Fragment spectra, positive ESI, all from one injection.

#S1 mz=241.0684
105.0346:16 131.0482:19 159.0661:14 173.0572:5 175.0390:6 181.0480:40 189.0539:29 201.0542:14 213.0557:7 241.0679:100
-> [M+Na]+ of C9H14O6; best candidate, uncertain: triacetin, CC(=O)OCC(COC(C)=O)OC(C)=O. Retention time: 141 s.

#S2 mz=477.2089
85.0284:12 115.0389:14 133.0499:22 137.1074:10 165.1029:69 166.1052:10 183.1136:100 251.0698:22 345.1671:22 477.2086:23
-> Mass differences fit C5H8O4 to 345.1671. Fragments with one fitting formula: 137.1074 C8H13N2+, 115.0389 C5H7O3+, 85.0284 C4H5O2+. Retention time: 153 s.

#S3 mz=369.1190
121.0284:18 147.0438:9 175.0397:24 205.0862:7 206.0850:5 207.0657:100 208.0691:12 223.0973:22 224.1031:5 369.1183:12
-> Tentatively COc1cc(C=CC(=O)OC2C(CO)OC(O)C(O)C2O)cc(OC)c1O or a related isomer (C17H22O10, [M+H-H2O]+). Estimated probability 0.51. Retention time: 151 s.
Peak assignments: 369.1183 C17H21O9+ (precursor); 223.0973 C12H15O4+; 207.0657 C11H11O4+; 205.0862 C12H13O3+; 175.0397 C10H7O3+; 147.0438 C9H7O2+; 121.0284 C7H5O2+

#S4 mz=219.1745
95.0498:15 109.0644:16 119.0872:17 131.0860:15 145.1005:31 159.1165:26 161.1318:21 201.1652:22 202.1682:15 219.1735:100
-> Composition C15H23O+; not identified further. Retention time: 146 s.

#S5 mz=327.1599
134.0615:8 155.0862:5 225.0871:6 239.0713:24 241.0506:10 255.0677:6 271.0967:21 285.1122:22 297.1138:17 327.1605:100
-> Composition C20H23O4+; not identified further. A better scan would help confirm this. Retention time: 150 s.

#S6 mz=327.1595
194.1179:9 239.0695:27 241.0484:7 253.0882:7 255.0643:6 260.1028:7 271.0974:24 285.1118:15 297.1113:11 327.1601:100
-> Likely formula C20H22O4 ([M+H]+, ion C20H23O4+). Estimated probability 0.87. Retention time: 141 s.
Peak assignments: 297.1113 C18H17O4+ loss of C2H6; 285.1118 C17H17O4+ loss of C3H6; 271.0974 C16H15O4+ loss of C4H8; 255.0643 C15H11O4+ loss of C5H12; 241.0484 C14H9O4+ loss of C6H14; 239.0695 C15H11O3+ loss of C5H12O
Chance of each structure for C20H22O4 [M+H]+: 24% Dentatin, C=CC(C)(C)c1c2c(c(OC)c3ccc(=O)oc13)C=CC(C)(C)O2; 10% C=CCc1cc(OC)c(O)c(-c2cc(CC=C)c(O)c(OC)c2)c1; 9% CC=CCc1c(C=Cc2ccc(O)c(OC)c2)cc(O)cc1OC; 57% other

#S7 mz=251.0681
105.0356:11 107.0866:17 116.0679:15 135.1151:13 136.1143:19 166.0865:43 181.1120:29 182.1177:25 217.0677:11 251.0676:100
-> No annotation. Retention time: 154 s.

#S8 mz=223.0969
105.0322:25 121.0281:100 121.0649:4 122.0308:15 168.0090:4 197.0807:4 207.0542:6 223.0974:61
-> Likely formula C12H14O4 ([M+H]+, ion C12H15O4+). Class: Benzene and substituted derivatives. A better scan would help confirm this. Estimated probability 0.83. Retention time: 152 s.
Peak assignments: 223.0974 C12H15O4+ (precursor); 197.0807 C10H13O4+ loss of C2H2; 121.0649 C8H9O+; 121.0281 C7H5O2+

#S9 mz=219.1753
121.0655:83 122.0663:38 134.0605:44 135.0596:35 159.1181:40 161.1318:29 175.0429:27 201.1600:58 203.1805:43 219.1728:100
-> Composition C15H23O+; not identified further. A better scan would help confirm this. Much of the strong signal is not assigned to this ion. Retention time: 149 s.

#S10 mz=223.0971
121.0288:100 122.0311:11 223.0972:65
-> Likely formula C12H14O4 ([M+H]+, ion C12H15O4+). Class: Benzene and substituted derivatives. Estimated probability 0.89. Retention time: 151 s.
Peak assignments: 223.0972 C12H15O4+ (precursor); 121.0288 C7H5O2+

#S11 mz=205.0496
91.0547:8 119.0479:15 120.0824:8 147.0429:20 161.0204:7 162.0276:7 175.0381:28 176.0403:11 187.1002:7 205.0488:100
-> Mass differences fit CH2O to 175.0381, C3H2O3 to 119.0479. Fragments with one fitting formula: 91.0547 C7H7+. Retention time: 141 s.

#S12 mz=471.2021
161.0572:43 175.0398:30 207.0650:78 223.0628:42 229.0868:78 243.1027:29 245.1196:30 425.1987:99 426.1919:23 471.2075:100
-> Unknown. Retention time: 149 s.

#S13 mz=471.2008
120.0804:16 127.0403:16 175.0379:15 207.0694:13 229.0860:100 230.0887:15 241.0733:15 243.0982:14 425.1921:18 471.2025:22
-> Fragments with one fitting formula: 120.0804 C8H10N+. Retention time: 156 s.

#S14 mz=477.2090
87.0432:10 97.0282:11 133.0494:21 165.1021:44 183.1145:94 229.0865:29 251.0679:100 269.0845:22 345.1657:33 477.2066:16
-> Mass differences fit C5H8O4 to 345.1657. Fragments with one fitting formula: 165.1021 C9H13N2O+, 97.0282 C5H5O2+. Retention time: 154 s.

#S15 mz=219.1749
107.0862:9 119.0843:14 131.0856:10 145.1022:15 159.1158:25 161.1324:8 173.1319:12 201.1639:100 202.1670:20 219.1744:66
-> Composition C15H23O+; not identified further. A better scan would help confirm this. Estimated probability 0.98. Retention time: 140 s.
Peak assignments: 219.1744 C15H23O+ (precursor); 201.1639 C15H21+ loss of H2O; 173.1319 C13H17+ loss of C2H6O; 161.1324 C12H17+ loss of C3H6O; 159.1158 C12H15+ loss of C3H8O; 131.0856 C10H11+ loss of C5H12O; 107.0862 C8H11+

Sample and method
Source: Citrus sinensis
Mass spectrometer: maXis 4G
Preparation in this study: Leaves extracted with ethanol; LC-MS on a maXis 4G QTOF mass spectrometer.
Method: maXis 4G LC-MS
Material: leaf
Extract: ethanol
Data set: UCR citrus survivor study orchard samples 2018
